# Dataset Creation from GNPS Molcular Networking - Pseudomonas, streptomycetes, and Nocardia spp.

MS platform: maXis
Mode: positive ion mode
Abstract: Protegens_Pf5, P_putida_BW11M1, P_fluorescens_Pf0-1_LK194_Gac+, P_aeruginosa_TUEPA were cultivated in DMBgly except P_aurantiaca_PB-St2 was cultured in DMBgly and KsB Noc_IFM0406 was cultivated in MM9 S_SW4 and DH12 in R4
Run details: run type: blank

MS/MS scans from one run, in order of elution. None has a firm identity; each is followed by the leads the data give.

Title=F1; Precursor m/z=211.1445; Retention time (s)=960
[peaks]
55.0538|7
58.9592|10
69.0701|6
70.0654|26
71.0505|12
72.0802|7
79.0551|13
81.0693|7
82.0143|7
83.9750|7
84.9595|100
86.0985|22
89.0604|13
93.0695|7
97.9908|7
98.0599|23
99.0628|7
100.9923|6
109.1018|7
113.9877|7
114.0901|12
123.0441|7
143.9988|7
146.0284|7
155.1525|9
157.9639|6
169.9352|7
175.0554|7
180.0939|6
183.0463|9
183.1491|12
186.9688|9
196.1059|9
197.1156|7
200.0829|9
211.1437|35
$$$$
Ion formula probably C11H19N2O2+.

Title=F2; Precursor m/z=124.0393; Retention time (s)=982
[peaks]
55.9337|4
55.9701|3
62.9818|8
67.0533|5
68.0147|5
78.0339|63 = C5H4N+ (loss of CH2O2)
79.0392|8
80.0489|92 = C5H6N+ (loss of CO2)
80.9459|4
80.9920|8
81.0335|5 = C5H5O+ (loss of HNCO)
81.0442|5
81.0540|5
82.9454|4
84.9598|100
90.9876|6
94.0637|5
95.0494|5
96.0443|24 = C5H6NO+ (loss of CO)
97.0754|4
99.0038|5
99.9494|5
104.0076|5
105.0445|6
105.0701|16
106.0482|5
107.0717|8
108.0468|4
108.9624|4
117.9579|8
121.0873|5
122.0205|12
122.0959|14
124.0400|85 = C6H6NO2+ (precursor)
$$$$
C6H6NO2+; most likely C6H5NO2 as [M+H]+. No structure assigned.
Possible structures for C6H5NO2 [M+H]+ (probability): nicotinic acid, O=C(O)c1cccnc1 (0.18); other (0.82)

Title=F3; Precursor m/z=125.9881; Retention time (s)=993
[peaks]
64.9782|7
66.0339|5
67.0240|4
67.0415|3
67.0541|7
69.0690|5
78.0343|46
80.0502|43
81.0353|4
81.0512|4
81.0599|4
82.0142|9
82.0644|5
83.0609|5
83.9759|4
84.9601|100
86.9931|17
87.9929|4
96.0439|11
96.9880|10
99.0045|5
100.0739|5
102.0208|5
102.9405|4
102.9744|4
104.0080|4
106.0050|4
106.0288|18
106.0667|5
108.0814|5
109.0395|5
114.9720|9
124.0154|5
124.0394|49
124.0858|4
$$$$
No confident match or formula.

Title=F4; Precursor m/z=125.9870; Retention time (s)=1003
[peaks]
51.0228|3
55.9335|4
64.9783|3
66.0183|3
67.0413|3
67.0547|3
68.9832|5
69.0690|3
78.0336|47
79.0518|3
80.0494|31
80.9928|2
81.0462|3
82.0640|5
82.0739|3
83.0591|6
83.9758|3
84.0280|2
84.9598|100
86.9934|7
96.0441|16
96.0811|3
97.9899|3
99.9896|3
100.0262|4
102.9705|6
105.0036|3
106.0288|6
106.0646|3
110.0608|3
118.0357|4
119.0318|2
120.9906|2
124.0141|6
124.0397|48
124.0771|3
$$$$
No annotation.

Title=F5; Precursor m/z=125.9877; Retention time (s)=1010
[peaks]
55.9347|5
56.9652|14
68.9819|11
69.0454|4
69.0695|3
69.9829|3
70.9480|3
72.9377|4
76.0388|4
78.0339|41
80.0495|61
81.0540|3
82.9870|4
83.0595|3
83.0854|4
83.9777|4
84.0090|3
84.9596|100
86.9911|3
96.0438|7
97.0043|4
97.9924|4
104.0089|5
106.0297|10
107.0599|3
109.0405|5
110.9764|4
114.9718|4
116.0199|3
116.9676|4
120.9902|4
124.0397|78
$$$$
Not annotated.

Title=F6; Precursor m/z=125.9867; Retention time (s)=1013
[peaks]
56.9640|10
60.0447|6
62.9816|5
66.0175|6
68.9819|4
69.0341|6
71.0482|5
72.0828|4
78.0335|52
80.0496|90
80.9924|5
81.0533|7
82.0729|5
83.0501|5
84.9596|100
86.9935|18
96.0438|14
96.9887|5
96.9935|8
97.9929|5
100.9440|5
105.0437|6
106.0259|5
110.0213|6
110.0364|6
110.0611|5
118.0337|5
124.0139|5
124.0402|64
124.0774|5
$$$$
No confident match or formula.

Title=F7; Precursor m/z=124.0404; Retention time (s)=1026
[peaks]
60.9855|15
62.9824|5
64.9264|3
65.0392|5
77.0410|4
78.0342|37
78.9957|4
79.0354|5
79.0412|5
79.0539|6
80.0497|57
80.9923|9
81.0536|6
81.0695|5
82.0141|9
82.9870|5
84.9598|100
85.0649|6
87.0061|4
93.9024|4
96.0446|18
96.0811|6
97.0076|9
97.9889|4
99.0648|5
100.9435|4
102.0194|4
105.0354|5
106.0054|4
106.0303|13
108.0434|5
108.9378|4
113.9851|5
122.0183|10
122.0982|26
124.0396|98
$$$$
C6H6NO2+; most likely C6H5NO2 as [M+H]+. No structure assigned.

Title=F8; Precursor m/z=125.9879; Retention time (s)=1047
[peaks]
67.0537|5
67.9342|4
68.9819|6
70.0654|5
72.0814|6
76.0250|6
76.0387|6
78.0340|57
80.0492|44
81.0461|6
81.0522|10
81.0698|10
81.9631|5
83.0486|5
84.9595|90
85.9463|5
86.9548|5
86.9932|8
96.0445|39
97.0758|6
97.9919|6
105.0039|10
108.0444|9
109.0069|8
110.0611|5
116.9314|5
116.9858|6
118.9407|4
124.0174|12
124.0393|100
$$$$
No confident match or formula.

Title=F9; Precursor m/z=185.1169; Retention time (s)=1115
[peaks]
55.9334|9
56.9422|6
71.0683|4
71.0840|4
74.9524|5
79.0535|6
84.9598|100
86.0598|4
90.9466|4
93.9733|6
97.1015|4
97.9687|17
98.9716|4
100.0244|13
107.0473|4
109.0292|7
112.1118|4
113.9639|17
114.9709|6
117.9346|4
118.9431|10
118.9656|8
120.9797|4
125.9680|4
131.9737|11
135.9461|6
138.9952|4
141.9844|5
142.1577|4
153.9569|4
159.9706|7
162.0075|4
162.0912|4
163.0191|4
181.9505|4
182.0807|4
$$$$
Ion formula probably C10H17O3+. This spectrum alone may not be enough to confirm it. Much of the strong signal is not assigned to this ion.

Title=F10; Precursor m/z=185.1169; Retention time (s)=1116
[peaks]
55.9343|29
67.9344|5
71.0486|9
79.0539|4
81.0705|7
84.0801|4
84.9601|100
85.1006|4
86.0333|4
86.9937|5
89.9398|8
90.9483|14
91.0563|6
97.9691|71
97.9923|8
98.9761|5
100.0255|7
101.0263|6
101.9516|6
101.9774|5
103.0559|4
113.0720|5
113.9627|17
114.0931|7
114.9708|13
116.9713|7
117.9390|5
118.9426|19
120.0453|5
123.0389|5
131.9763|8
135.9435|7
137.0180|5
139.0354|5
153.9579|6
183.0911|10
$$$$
Ion formula probably C10H17O3+. Much of the strong signal is not assigned to this ion.

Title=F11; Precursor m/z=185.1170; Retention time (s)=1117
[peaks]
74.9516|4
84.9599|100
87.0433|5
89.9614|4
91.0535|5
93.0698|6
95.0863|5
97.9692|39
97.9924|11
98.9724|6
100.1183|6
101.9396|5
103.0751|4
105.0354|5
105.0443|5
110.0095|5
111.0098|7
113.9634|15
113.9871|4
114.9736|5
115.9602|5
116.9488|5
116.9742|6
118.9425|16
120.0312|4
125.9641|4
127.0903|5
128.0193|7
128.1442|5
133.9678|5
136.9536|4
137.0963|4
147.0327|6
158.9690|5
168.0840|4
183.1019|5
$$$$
Ion formula probably C10H17O3+. Much of the strong signal is not assigned to this ion.

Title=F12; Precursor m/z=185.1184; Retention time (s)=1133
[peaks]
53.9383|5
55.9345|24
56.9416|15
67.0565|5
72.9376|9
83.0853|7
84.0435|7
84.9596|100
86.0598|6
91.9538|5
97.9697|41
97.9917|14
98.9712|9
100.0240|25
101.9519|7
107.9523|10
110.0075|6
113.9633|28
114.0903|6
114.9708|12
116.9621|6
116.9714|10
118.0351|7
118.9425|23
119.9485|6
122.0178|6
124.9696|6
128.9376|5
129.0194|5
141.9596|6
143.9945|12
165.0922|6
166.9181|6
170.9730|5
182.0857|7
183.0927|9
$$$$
Small ions: 83.0853 C6H11+.

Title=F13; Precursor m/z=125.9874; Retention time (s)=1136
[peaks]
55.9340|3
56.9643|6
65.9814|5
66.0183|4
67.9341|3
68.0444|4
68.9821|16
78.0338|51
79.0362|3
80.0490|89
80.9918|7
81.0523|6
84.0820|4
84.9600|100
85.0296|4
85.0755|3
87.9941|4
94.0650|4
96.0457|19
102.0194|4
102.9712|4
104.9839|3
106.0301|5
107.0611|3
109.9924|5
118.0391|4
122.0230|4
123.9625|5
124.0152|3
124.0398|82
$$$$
No annotation.

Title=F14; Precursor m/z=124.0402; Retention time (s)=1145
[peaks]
56.9650|3
60.9862|4
61.0033|5
67.0532|4
69.0415|3
72.9366|4
78.0339|33 = C5H4N+ (loss of CH2O2)
78.9974|3
79.0536|16
80.0493|68 = C5H6N+ (loss of CO2)
80.9930|7
81.0330|4 = C5H5O+ (loss of HNCO)
81.0515|5
81.0694|7
82.0146|8
83.0603|4
84.0539|4
84.9596|100
85.0512|5
90.9882|4
94.0656|7
96.0442|22 = C5H6NO+ (loss of CO)
99.0052|5
99.9478|7
100.9985|3
102.9474|4
105.0435|3
105.0704|10
106.0730|4
107.0611|3
108.0449|7
108.9984|4
111.0236|4
118.9953|5
122.0984|8
124.0398|80 = C6H6NO2+ (precursor)
$$$$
C6H6NO2+; most likely C6H5NO2 as [M+H]+. No structure assigned.

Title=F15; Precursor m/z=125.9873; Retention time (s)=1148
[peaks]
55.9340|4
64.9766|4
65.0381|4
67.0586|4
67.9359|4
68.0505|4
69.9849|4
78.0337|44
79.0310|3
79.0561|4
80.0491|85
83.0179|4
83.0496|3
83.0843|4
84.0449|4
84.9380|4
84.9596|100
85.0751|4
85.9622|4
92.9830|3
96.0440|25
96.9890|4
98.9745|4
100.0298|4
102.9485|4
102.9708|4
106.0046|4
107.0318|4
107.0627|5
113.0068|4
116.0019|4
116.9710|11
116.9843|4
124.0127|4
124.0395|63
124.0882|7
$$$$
No confident match or formula.

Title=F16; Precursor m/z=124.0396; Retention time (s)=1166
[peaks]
62.9818|2
72.9372|3
76.0391|3
78.0343|64 = C5H4N+ (loss of CH2O2)
79.0416|6
79.0546|7
80.0493|75 = C5H6N+ (loss of CO2)
80.9924|7
81.0530|3
81.0696|6
81.9389|4
82.9801|3
83.9290|3
84.9597|100
85.0502|3
94.0669|5
95.0727|3
96.0489|6
97.0781|3
99.0037|5
99.9489|3
100.9987|3
104.0083|4
105.0439|4
105.0700|11
107.0720|2
109.9442|4
110.0494|3
113.0211|3
113.9636|3
118.9931|3
122.0223|6
122.0964|5
124.0396|63 = C6H6NO2+ (precursor)
$$$$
C6H6NO2+; most likely C6H5NO2 as [M+H]+. No structure assigned.
